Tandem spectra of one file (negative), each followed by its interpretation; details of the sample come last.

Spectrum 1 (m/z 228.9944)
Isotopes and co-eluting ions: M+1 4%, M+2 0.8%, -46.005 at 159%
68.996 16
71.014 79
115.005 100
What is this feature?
Ion formula C4H3F6O4-; adduct and structure open. A better scan would help confirm this. Retention 2.3 min. Collision energy 53.

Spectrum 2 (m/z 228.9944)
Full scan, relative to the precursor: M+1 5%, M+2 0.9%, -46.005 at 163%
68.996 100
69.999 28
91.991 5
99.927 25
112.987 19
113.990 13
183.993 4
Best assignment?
Ion formula C4H3F6O4-; adduct and structure open. Class: Organooxygen compounds. A better scan would help confirm this. Retention 2.2 min. Collision energy 53.
Peak formulas, by exact mass: 68.996 = CF3-

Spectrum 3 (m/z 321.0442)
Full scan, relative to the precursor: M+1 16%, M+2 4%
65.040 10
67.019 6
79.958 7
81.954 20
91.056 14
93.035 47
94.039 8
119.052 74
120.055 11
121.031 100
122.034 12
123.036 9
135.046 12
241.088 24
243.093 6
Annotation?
Ion formula C15H13O6S-; adduct and structure open. Retention 1.7 min. Collision energy 53.

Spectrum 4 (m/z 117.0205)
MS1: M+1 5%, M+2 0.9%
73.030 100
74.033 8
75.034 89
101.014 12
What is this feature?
Precursor loses CO2 to 73.030. By mass alone: 73.030 C3H5O2-. Retention 1.9 min. Collision energy 53.

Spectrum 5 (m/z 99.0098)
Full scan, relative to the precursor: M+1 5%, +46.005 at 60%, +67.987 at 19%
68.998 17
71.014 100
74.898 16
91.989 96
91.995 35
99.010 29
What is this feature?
Precursor loses CO to 71.014, CH2O to 68.998. By mass alone: 71.014 C3H3O2-. Retention 2.2 min. Collision energy 53.

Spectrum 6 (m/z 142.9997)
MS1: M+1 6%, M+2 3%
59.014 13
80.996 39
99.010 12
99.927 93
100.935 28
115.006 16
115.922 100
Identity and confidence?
Precursor loses CO to 115.006, CO2 to 99.010. Retention 2.1 min. Collision energy 53.

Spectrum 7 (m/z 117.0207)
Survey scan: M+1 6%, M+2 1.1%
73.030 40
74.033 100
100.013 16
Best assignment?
Likely inorganic or metal-containing ion. A better scan would help confirm this. Retention 1.8 min. Collision energy 53.

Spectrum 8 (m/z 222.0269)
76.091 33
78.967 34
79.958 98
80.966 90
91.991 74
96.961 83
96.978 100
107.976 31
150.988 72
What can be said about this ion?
Likely inorganic or metal-containing ion. Retention 1.5 min. Collision energy 53.

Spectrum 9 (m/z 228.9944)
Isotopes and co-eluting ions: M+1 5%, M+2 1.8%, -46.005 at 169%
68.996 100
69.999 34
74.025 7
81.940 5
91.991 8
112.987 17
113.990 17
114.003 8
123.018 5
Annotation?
Ion formula C4H3F6O4-; adduct and structure open. Class: Organooxygen compounds. A better scan would help confirm this. Retention 1.7 min. Collision energy 53.
Peak formulas, by exact mass: 68.996 = CF3-

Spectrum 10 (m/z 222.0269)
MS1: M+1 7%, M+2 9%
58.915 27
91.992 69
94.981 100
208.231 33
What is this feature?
Ion formula C7H12NO3S2-; adduct and structure open. A better scan would help confirm this. Retention 1.5 min. Collision energy 53.

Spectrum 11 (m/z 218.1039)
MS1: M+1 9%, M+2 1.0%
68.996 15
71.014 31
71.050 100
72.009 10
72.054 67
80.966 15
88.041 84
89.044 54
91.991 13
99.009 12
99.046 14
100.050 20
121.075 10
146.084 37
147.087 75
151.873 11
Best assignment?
Likely pantothenic acid, CC(C)(CO)C(O)C(=O)NCCC(=O)O (C9H17NO5, [M-H]-). Retention 1.7 min. Collision energy 53.

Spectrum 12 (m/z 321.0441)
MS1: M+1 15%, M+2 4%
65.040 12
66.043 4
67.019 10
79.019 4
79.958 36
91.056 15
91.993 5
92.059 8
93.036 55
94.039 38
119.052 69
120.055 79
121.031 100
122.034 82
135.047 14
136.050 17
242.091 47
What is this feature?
Likely formula C15H14O6S ([M-H]-, ion C15H13O6S-). Much of the strong signal is not assigned to this ion. Retention 1.6 min. Collision energy 53.

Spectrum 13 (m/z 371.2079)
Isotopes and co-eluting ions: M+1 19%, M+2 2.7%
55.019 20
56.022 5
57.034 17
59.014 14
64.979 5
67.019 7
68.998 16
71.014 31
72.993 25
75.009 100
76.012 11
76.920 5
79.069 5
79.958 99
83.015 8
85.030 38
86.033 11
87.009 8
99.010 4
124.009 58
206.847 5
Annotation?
Best ion formula, uncertain: C19H31O7-. A better scan would help confirm this. Retention 1.6 min. Collision energy 53.
Peak formulas, by exact mass: 87.009 = C3H3O3-; 85.030 = C4H5O2-; 83.015 = C4H3O2-; 75.009 = C2H3O3-; 72.993 = C2HO3-; 71.014 = C3H3O2-; 68.998 = C3HO2-; 67.019 = C4H3O-; 59.014 = C2H3O2-; 57.034 = C3H5O-; 55.019 = C3H3O-

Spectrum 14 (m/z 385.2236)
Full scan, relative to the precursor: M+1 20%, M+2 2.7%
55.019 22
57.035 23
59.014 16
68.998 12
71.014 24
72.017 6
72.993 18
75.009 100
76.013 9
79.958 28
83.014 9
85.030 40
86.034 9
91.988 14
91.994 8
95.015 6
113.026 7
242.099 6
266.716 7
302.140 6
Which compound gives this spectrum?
Best ion formula, uncertain: C20H33O7-. Retention 1.6 min. Collision energy 53.
Peak formulas, by exact mass: 95.015 = C5H3O2-; 85.030 = C4H5O2-; 83.014 = C4H3O2-; 75.009 = C2H3O3-; 72.993 = C2HO3-; 71.014 = C3H3O2-; 68.998 = C3HO2-; 59.014 = C2H3O2-; 57.035 = C3H5O-; 55.019 = C3H3O-

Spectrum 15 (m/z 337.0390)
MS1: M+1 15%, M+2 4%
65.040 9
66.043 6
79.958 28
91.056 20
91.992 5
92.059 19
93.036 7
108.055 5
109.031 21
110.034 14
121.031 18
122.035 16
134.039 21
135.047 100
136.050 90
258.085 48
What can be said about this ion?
Ion formula C15H13O7S-; adduct and structure open. A better scan would help confirm this. Much of the strong signal is not assigned to this ion. Retention 1.7 min. Collision energy 53.

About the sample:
Mass spectrometer: Thermo Q Exactive Orbitrap
Run type: pooled QC
Run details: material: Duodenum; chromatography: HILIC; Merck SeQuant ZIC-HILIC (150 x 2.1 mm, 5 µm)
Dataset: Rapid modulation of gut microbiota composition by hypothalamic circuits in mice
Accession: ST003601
